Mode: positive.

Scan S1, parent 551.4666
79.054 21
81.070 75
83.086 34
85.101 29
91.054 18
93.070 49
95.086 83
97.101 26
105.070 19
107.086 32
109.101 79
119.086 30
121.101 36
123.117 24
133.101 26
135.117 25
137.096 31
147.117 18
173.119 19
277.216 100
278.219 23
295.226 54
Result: Peaks explained: 295.226 C18H31O3+, 277.216 C18H29O2+, 109.101 C8H13+, 95.086 C7H11+, 93.070 C7H9+, 81.070 C6H9+. Ion formula probably C34H63O5+. (p = 0.68). Elutes at 366 s.

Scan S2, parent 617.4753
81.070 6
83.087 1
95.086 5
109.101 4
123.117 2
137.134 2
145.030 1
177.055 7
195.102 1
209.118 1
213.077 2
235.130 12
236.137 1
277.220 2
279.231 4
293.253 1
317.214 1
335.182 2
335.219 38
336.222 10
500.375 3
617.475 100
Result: Main product ions: 335.219 C18H32NaO4+, 235.130 C12H20NaO3+, 177.055 C10H9O3+, 109.101 C8H13+, 95.086 C7H11+, 81.070 C6H9+. Ion formula probably C36H66NaO6+. (p = 0.56). Elutes at 367 s.

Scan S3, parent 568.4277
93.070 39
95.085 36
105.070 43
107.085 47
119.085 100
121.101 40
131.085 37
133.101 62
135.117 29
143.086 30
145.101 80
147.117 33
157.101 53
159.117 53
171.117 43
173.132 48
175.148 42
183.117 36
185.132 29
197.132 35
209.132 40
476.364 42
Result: By mass alone: 159.117 C12H15+, 157.101 C12H13+, 145.101 C11H13+, 133.101 C10H13+, 119.085 C9H11+. Tentative formulas, best first: C36H59NO2P+ (100% of fragment height). Elutes at 367 s.

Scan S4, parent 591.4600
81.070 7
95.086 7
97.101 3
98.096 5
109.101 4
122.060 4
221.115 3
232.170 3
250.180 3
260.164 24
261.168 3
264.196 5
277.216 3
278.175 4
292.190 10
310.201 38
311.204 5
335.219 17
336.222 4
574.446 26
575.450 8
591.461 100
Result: Ion formula probably C36H63O6+. This scan alone may not settle the call. Elutes at 367 s.

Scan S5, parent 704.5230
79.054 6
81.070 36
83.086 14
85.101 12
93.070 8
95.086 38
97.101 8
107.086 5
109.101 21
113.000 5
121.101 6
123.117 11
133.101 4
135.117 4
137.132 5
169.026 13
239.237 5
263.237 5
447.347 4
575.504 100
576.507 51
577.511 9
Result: Main product ions: 575.504 C37H67O4+, 109.101 C8H13+, 95.086 C7H11+, 81.070 C6H9+. Ion C38H75NO8P+, likely [M+NH4]+ of C38H71O8P; structure open. Class: Glycerophospholipids. (p = 0.97). Elutes at 368 s.
Chance of each structure for C38H71O8P [M+NH4]+: CCCCCC=CCC=CCCCCCCCC(=O)OC(COC(=O)CCCCCCCCCCCCCCC)COP(=O)(O)OC (30%); CCCCCC=CCC=CCCCCCCCC(=O)OCC(COP(=O)(O)OC)OC(=O)CCCCCCCCCCCCCCC (in silico) (4%); none of these (66%)

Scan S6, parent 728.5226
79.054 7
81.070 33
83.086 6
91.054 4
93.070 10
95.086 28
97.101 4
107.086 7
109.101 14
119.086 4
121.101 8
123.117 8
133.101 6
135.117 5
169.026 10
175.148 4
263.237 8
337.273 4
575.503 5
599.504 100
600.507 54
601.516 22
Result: Peaks explained: 599.504 C39H67O4+, 95.086 C7H11+, 81.070 C6H9+. Ion formula probably C40H75NO8P+. (p = 0.79). Elutes at 368 s.

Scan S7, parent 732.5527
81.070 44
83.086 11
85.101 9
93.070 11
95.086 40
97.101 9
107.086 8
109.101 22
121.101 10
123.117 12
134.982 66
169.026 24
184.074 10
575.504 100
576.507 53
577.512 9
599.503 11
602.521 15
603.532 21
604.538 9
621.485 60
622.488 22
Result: Assigned ions: 621.485 C34H70O7P+, 575.504 C37H67O4+, 169.026 C4H10O5P+, 109.101 C8H13+, 95.086 C7H11+, 81.070 C6H9+. Ion formula probably C40H79NO8P+. (p = 0.76). Elutes at 369 s.

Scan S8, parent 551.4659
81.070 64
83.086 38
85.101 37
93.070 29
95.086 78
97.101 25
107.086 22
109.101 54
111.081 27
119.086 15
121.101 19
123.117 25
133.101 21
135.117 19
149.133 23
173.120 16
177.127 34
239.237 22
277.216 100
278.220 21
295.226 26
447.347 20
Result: Assigned ions: 277.216 C18H29O2+, 95.086 C7H11+. Ion formula probably C34H63O5+. (p = 0.68). Elutes at 371 s.

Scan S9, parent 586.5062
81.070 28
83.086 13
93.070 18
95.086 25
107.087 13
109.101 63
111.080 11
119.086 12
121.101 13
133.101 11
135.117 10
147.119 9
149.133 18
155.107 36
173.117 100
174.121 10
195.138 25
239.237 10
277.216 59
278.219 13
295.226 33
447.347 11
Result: Ion formula probably C34H68NO6+. (p = 0.59). Elutes at 372 s.

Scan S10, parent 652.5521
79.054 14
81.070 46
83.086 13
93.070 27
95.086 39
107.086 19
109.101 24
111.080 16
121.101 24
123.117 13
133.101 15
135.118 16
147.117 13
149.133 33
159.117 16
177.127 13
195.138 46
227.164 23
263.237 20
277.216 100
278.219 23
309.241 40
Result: By mass alone: 149.133 C11H17+, 121.101 C9H13+, 95.086 C7H11+, 93.070 C7H9+, 81.070 C6H9+. Tentative formulas, best first: C39H74NO6+ (91% of fragment height). The first would be C39H70O6 as [M+NH4]+. Elutes at 373 s.

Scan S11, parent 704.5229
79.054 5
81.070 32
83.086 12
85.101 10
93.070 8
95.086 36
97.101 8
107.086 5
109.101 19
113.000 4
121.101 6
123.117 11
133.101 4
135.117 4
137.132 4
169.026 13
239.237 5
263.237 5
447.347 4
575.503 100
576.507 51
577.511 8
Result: Fragments: 575.503 C37H67O4+, 95.086 C7H11+. Ion C38H75NO8P+, likely [M+NH4]+ of C38H71O8P; structure open. Class: Glycerophospholipids. (p = 0.97). Elutes at 374 s.
Chance of each structure for C38H71O8P [M+NH4]+: CCCCCC=CCC=CCCCCCCCC(=O)OC(COC(=O)CCCCCCCCCCCCCCC)COP(=O)(O)OC (30%); CCCCCC=CCC=CCCCCCCCC(=O)OCC(COP(=O)(O)OC)OC(=O)CCCCCCCCCCCCCCC (in silico) (4%); none of these (66%)

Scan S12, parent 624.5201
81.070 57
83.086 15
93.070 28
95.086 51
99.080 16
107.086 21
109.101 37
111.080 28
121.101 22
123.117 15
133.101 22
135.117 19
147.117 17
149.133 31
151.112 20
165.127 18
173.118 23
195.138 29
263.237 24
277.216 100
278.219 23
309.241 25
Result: Fragment formulas: 277.216 C18H29O2+, 195.138 C12H19O2+, 149.133 C11H17+, 109.101 C8H13+, 95.086 C7H11+, 81.070 C6H9+. Ion C37H70NO6+, likely [M+NH4]+ of C37H66O6; structure open. (p = 0.81). Elutes at 375 s.

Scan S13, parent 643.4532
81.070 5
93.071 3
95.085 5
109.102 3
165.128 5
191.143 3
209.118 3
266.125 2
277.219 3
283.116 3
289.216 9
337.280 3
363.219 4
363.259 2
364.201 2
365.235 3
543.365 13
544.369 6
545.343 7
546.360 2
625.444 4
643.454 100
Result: Mass differences fit H2O to 625.444. Peaks explained: 545.343 C30H50NaO7+, 543.365 C31H52NaO6+, 289.216 C19H29O2+, 95.085 C7H11+. Ion formula probably C37H64NaO7+. (p = 0.58). Elutes at 375 s.
Chance of each structure for C37H64O7 [M+Na]+: Mosinone A, CCCCCCCCCCC=CCCC(O)C1CCC(C(O)CCCCCC(=O)CCCCC2CC(CC(C)=O)C(=O)O2)O1 (9%); guanacone, CCCCCCCCCCC(O)C1CCC(C2CCC(C(O)CCCCC(=O)CCCCCCCC3=CC(C)OC3=O)O2)O1 (7%); CCCCCCCCCCCCC(O)C1CCC(C2CCC(C3CCC(CCCCCC(O)CC4=CC(C)OC4=O)O3)O2)O1 (7%); none of these (77%)

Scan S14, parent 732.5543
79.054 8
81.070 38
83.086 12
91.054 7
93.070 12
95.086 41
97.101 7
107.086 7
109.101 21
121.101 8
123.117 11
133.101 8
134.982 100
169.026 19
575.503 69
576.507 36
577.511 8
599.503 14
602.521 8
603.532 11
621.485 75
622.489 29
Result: Assigned ions: 621.485 C34H70O7P+, 575.503 C37H67O4+, 95.086 C7H11+, 81.070 C6H9+. Ion formula probably C40H79NO8P+. (p = 0.76). Elutes at 375 s.

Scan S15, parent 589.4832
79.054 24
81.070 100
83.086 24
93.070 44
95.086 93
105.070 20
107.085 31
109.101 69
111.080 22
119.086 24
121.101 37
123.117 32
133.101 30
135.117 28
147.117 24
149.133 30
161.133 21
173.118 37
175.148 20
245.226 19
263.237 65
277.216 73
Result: Tentative formulas, best first: C37H65O5+ (100% of fragment height). If C37H65O5+: peaks explained: 277.216 C18H29O2+, 263.237 C18H31O+, 109.101 C8H13+, 95.086 C7H11+, 93.070 C7H9+, 81.070 C6H9+. Elutes at 376 s.

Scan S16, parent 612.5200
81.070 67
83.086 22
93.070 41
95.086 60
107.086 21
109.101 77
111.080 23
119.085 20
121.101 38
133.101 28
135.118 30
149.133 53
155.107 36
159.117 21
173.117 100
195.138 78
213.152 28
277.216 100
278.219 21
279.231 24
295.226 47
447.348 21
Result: Assigned ions: 277.216 C18H29O2+, 173.117 C9H17O3+. Ion formula probably C36H70NO6+. (p = 0.65). Elutes at 377 s.

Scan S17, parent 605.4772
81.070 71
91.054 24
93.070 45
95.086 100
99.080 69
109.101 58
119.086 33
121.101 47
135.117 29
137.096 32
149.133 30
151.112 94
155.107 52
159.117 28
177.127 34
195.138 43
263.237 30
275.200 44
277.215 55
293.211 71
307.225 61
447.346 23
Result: Fragments: 151.112 C10H15O+, 95.086 C7H11+. Ion formula probably C37H65O6+. Class: Fatty Acyls. (p = 0.86). Elutes at 377 s.

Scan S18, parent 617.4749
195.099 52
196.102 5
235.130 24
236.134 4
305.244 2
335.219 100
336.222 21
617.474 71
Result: Ion formula probably C36H66NaO6+. This ion alone may not settle the call. (p = 0.69). Elutes at 379 s.

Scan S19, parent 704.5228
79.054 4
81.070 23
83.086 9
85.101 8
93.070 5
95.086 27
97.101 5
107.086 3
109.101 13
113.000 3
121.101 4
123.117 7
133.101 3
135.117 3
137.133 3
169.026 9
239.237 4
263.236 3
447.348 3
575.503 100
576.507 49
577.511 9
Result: Ion C38H75NO8P+, likely [M+NH4]+ of C38H71O8P; structure open. Class: Glycerophospholipids. (p = 0.97). Elutes at 380 s.
Chance of each structure for C38H71O8P [M+NH4]+: CCCCCC=CCC=CCCCCCCCC(=O)OC(COC(=O)CCCCCCCCCCCCCCC)COP(=O)(O)OC (30%); CCCCCC=CCC=CCCCCCCCC(=O)OCC(COP(=O)(O)OC)OC(=O)CCCCCCCCCCCCCCC (in silico) (4%); none of these (66%)

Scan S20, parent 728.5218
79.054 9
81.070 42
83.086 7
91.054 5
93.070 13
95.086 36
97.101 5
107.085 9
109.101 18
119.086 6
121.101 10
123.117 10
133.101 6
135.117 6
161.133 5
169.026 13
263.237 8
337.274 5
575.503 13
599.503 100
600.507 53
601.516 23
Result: Fragment formulas: 599.503 C39H67O4+, 81.070 C6H9+. Likely CCCCCC=CCC=CCCCCCCCC(=O)OCC(COP(=O)(O)OC)OC(=O)CCCCCCCC=CCC=CCCCCC or a close isomer (C40H71O8P, [M+NH4]+). (p = 0.72). Elutes at 380 s.
Chance of each structure for C40H71O8P [M+NH4]+: CCCCCC=CCC=CCCCCCCCC(=O)OCC(COP(=O)(O)OC)OC(=O)CCCCCCCC=CCC=CCCCCC (72%); CCC=CCC=CCC=CCCCCCCCCCC(=O)OC(COC(=O)CCCCCCCC=CCCCCCC)COP(=O)(O)OC (3%); none of these (25%)

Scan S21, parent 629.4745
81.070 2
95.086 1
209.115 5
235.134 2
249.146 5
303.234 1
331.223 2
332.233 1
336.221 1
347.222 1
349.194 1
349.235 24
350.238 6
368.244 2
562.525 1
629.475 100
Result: Peaks explained: 349.235 C19H34NaO4+, 331.223 C19H32NaO3+, 249.146 C13H22NaO3+, 209.115 C10H18NaO3+. Ion formula probably C37H66NaO6+. (p = 0.67). Elutes at 380 s.

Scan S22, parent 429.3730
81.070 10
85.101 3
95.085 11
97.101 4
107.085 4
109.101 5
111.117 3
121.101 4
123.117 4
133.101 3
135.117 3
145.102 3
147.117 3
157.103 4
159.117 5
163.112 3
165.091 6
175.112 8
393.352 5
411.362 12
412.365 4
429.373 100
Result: Mass differences fit H2O to 411.362, 2 H2O to 393.352. Fragments: 411.362 C29H47O+, 95.085 C7H11+. [M+H]+ of C29H48O2; a weak lead is CCC(CCC(C)C1CCC2C3C(=O)C=C4CC(O)CCC4(C)C3CCC12C)C(C)C or something close to it. Class: Steroids and steroid derivatives. (p = 0.50). Elutes at 381 s.
Chance of each structure for C29H48O2 [M+H]+: CCC(CCC(C)C1CCC2C3C(=O)C=C4CC(O)CCC4(C)C3CCC12C)C(C)C (24%); 6alpha-hydroxystigmast-4-en-3-one, CCC(CCC(C)C1CCC2C3CC(O)C4=CC(=O)CCC4(C)C3CCC12C)C(C)C (10%); CCC(CCC(C)C1CCC2C3C(C=O)=C4CC(O)CCC4(C)C3CCC12C)C(C)C (5%); none of these (61%)

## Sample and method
Organism or sample type: Zea mays
MS platform: Q-Exactive
Preparation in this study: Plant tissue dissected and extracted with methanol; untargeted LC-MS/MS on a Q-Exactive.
Treatment: untreated control
Material: corn plant tissue
Extract: methanol
Project: Corn-Bacillus Interaction V
